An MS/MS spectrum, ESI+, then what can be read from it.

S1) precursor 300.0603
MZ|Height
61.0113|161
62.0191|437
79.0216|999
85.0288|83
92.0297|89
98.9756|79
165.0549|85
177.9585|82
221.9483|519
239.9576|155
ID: Low-mass fragments fit 85.0288 C4H5O2+.
